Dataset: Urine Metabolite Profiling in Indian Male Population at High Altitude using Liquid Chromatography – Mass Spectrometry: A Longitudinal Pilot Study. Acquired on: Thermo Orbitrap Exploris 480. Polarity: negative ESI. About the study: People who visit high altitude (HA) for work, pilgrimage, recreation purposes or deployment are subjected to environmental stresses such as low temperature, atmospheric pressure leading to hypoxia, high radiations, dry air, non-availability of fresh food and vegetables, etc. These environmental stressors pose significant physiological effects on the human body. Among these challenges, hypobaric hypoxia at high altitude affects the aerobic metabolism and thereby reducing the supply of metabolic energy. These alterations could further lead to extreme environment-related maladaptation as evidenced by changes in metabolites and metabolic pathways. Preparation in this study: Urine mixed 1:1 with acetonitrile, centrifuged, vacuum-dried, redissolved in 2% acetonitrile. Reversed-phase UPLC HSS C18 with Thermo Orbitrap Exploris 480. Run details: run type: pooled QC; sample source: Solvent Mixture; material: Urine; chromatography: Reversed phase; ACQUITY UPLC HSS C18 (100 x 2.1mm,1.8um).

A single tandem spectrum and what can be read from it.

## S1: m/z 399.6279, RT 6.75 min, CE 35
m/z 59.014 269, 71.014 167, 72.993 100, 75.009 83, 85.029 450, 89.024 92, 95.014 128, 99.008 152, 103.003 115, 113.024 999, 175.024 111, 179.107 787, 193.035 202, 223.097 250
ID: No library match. No confident formula. Fragments with one fitting formula: 113.024 C5H5O3-, 103.003 C3H3O4-, 99.008 C4H3O3-, 95.014 C5H3O2-, 89.024 C3H5O3-, 85.029 C4H5O2-, 75.009 C2H3O3-, 72.993 C2HO3-, 71.014 C3H3O2-, 59.014 C2H3O2-. Often a marker: 113.024 (hexuronic acid or hexose fragment); isomers are possible.
